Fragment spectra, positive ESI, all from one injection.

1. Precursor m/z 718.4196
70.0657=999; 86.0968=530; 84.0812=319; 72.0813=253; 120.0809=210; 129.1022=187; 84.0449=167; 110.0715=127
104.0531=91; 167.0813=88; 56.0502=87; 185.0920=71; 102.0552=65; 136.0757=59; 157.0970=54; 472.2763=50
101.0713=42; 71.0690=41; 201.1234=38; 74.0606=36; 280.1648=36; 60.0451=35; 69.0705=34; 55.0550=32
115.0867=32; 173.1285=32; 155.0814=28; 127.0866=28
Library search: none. No confident formula. Small ions: 120.0809 C8H10N+, 86.0968 C5H12N+, 84.0812 C5H10N+, 72.0813 C4H10N+, 70.0657 C4H8N+. Often a marker: 120.0809 (phenylalanine immonium), 86.0968 (leucine or isoleucine immonium), 84.0812 (lysine or pipecolate immonium); isomers are possible. Observed at 144 s.

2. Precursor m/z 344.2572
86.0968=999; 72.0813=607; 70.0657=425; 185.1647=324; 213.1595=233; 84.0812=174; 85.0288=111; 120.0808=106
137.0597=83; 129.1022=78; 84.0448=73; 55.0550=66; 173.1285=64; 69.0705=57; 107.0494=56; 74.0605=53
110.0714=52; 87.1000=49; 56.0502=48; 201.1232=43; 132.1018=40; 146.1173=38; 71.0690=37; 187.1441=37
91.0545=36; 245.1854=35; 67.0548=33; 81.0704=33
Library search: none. Tentative formulas, best first: C22H34NO2+ (70% of fragment height). Small ions: 86.0968 C5H12N+, 85.0288 C4H5O2+, 84.0812 C5H10N+, 72.0813 C4H10N+, 70.0657 C4H8N+. Often a marker: 86.0968 (leucine or isoleucine immonium), 84.0812 (lysine or pipecolate immonium), 70.0657 (proline immonium); isomers are possible. Observed at 141 s.

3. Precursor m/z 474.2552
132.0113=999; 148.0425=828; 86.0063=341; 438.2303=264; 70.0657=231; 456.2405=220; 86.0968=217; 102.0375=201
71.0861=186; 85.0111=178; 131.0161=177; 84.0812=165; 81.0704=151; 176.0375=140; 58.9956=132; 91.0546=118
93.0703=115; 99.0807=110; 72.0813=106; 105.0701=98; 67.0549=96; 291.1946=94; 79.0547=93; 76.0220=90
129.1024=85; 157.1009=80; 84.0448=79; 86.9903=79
Ion C23H40NO7S+, likely [M+H]+ of C23H39NO7S; structure open. Likely class: Carboxylic acids and derivatives. Observed at 149 s.

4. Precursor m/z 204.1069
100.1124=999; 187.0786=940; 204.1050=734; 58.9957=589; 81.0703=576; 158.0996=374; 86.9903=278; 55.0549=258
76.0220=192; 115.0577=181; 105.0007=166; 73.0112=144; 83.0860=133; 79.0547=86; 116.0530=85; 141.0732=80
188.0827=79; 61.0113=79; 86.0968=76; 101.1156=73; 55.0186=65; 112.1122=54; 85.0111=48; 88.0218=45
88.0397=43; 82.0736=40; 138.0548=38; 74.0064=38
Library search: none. No confident formula. Small ions: 100.1124 C6H14N+, 86.0968 C5H12N+, 83.0860 C6H11+, 81.0703 C6H9+, 55.0549 C4H7+. Observed at 141 s.

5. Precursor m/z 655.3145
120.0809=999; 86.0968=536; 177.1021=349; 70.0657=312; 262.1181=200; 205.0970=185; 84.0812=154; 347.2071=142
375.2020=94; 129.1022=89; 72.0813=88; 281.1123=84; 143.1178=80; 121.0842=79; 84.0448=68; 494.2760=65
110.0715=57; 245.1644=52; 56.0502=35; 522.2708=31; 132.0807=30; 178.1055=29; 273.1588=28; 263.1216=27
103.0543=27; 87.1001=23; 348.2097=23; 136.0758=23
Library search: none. Tentative formulas, best first: C25H47N6O14+ (98% of fragment height). Small ions: 120.0809 C8H10N+, 86.0968 C5H12N+, 84.0812 C5H10N+, 72.0813 C4H10N+, 70.0657 C4H8N+. Often a marker: 120.0809 (phenylalanine immonium), 86.0968 (leucine or isoleucine immonium), 84.0812 (lysine or pipecolate immonium); isomers are possible. Observed at 146 s.

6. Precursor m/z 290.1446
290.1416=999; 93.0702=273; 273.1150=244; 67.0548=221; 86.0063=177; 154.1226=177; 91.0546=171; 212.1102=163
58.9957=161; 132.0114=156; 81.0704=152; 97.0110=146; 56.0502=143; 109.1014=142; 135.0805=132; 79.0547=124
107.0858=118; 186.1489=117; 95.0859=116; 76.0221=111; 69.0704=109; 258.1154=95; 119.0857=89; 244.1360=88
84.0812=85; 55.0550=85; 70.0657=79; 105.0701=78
Ion formula probably C13H24NO4S+. Observed at 147 s.

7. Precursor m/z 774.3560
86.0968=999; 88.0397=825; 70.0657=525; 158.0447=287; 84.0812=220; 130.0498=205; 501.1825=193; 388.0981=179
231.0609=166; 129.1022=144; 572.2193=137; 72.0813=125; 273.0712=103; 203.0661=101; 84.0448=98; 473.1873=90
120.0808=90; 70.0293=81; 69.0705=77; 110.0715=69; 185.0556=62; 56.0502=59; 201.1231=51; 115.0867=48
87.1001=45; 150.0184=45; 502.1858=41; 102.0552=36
Ion C32H52N7O15+, likely [M+H]+ of C32H51N7O15; structure open. This scan alone may not settle the call. Observed at 143 s.

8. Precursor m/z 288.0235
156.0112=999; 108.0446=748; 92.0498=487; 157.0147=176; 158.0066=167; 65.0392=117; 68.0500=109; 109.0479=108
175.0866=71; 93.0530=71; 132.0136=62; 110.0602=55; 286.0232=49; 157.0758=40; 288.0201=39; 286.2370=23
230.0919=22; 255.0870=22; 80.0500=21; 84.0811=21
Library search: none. No confident formula. Small ions: 108.0446 C6H6NO+, 68.0500 C4H6N+, 65.0392 C5H5+. Observed at 144 s.

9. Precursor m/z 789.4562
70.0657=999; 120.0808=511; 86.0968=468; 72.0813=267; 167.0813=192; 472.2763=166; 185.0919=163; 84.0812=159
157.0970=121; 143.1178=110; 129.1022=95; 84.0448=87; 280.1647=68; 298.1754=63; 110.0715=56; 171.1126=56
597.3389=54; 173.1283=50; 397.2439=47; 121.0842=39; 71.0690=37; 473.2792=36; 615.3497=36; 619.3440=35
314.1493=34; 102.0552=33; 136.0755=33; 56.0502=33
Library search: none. No confident formula. Small ions: 120.0808 C8H10N+, 86.0968 C5H12N+, 84.0812 C5H10N+, 72.0813 C4H10N+, 70.0657 C4H8N+. Often a marker: 120.0808 (phenylalanine immonium), 86.0968 (leucine or isoleucine immonium), 84.0812 (lysine or pipecolate immonium); isomers are possible. Observed at 144 s.

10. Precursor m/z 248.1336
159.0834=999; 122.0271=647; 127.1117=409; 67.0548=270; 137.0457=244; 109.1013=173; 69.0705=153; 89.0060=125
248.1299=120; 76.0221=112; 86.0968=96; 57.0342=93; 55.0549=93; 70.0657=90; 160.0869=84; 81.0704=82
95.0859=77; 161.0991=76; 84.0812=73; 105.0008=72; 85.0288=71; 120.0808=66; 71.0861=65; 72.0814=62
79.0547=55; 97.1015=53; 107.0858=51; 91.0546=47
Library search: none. No confident formula. Small ions: 109.1013 C8H13+, 86.0968 C5H12N+, 69.0705 C5H9+, 67.0548 C5H7+, 57.0342 C3H5O+. Observed at 143 s.

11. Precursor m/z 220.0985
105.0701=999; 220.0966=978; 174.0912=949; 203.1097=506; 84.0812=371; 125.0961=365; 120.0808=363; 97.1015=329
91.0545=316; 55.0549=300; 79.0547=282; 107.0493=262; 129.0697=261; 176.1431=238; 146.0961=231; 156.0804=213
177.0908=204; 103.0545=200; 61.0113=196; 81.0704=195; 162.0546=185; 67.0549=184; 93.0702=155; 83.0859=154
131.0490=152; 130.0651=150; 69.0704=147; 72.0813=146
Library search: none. No confident formula. Small ions: 120.0808 C8H10N+, 105.0701 C8H9+, 97.1015 C7H13+, 91.0545 C7H7+, 84.0812 C5H10N+. Often a marker: 120.0808 (phenylalanine immonium), 91.0545 (benzyl or tropylium), 84.0812 (lysine or pipecolate immonium); isomers are possible. Observed at 144 s.

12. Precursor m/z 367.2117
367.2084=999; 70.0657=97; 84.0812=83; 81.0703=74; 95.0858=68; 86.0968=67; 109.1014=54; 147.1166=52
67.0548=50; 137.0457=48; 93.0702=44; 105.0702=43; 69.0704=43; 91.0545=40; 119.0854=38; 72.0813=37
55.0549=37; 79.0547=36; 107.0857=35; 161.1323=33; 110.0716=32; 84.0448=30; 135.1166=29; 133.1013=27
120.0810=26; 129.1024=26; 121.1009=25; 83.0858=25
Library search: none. Tentative formulas, best first: C21H27N4O2+ (100% of fragment height). Small ions: 95.0858 C7H11+, 86.0968 C5H12N+, 84.0812 C5H10N+, 81.0703 C6H9+, 70.0657 C4H8N+. Often a marker: 86.0968 (leucine or isoleucine immonium), 84.0812 (lysine or pipecolate immonium), 70.0657 (proline immonium); isomers are possible. Observed at 148 s.

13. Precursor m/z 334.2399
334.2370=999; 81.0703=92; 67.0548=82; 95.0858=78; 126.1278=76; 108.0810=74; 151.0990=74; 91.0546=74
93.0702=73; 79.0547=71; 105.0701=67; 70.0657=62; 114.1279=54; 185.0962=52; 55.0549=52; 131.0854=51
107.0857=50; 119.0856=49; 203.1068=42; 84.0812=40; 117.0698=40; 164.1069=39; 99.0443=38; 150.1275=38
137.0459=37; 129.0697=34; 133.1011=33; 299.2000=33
Ion formula probably C20H32NO3+. Observed at 148 s.

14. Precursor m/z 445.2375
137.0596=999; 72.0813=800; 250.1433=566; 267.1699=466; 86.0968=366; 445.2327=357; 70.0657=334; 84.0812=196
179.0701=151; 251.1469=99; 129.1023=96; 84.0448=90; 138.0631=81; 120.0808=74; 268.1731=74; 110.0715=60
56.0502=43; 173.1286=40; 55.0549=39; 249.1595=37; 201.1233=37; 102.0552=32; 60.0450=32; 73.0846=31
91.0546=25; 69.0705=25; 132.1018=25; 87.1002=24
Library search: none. Tentative formulas, best first: C21H37N2O6S+ (97% of fragment height). Small ions: 86.0968 C5H12N+, 84.0812 C5H10N+, 84.0448 C4H6NO+, 72.0813 C4H10N+, 70.0657 C4H8N+. Often a marker: 86.0968 (leucine or isoleucine immonium), 84.0812 (lysine or pipecolate immonium), 70.0657 (proline immonium); isomers are possible. Observed at 145 s.

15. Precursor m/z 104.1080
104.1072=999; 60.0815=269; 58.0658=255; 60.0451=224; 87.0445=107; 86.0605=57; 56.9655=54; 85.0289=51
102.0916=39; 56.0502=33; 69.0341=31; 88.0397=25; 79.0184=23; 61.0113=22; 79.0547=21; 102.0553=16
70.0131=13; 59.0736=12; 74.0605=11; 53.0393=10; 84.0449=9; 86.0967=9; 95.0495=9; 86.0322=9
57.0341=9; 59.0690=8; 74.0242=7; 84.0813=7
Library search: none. No confident formula. Losses from the precursor: C2H6O to 58.0658. Small ions: 102.0916 C5H12NO+, 60.0815 C3H10N+, 60.0451 C2H6NO+, 58.0658 C3H8N+. Observed at 147 s.

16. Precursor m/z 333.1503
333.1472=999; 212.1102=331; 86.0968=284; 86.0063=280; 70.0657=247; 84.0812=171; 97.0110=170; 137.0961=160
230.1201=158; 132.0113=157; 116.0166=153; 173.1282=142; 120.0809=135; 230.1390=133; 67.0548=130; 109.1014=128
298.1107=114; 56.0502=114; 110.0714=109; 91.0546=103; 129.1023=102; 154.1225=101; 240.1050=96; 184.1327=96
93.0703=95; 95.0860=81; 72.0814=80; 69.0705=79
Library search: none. No confident formula. Small ions: 120.0809 C8H10N+, 86.0968 C5H12N+, 84.0812 C5H10N+, 70.0657 C4H8N+, 67.0548 C5H7+. Often a marker: 120.0809 (phenylalanine immonium), 86.0968 (leucine or isoleucine immonium), 84.0812 (lysine or pipecolate immonium); isomers are possible. Observed at 141 s.

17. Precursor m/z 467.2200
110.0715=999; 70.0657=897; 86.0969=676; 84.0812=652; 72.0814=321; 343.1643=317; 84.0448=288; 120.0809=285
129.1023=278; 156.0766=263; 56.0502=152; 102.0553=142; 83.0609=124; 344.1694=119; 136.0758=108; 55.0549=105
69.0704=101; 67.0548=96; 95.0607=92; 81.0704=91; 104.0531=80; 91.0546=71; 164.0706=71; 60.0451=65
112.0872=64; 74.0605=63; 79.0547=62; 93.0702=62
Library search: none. No confident formula. Small ions: 110.0715 C5H8N3+, 86.0969 C5H12N+, 84.0812 C5H10N+, 72.0814 C4H10N+, 70.0657 C4H8N+. Often a marker: 110.0715 (histidine immonium), 84.0812 (lysine or pipecolate immonium), 70.0657 (proline immonium); isomers are possible. Observed at 147 s.

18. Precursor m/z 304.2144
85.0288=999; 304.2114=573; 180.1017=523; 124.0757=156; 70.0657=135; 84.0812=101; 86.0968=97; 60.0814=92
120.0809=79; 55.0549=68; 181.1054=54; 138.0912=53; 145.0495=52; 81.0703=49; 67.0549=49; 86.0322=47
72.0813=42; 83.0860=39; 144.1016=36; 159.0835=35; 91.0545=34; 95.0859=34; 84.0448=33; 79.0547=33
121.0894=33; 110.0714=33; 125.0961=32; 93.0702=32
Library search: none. No confident formula. Small ions: 86.0968 C5H12N+, 85.0288 C4H5O2+, 84.0812 C5H10N+, 70.0657 C4H8N+, 60.0814 C3H10N+. Often a marker: 85.0288 (the acylcarnitine marker); isomers are possible. Observed at 142 s.

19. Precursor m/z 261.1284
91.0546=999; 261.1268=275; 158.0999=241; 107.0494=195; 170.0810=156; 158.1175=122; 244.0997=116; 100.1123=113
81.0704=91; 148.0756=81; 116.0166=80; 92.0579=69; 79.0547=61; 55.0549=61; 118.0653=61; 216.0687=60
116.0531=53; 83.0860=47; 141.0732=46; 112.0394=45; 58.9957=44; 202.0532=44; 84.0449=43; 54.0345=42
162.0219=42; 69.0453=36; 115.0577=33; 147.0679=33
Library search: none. No confident formula. Small ions: 100.1123 C6H14N+, 91.0546 C7H7+, 81.0704 C6H9+, 79.0547 C6H7+, 55.0549 C4H7+. Often a marker: 91.0546 (benzyl or tropylium); isomers are possible. Observed at 147 s.

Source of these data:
Sample origin: Mus musculus
MS platform: Q Exactive Plus
Run details: intestine segment position: A; material: large intestine tissue; health: acute Chagas disease (T. cruzi infected); treatment: benznidazole; time: 10 days of treatment
Study: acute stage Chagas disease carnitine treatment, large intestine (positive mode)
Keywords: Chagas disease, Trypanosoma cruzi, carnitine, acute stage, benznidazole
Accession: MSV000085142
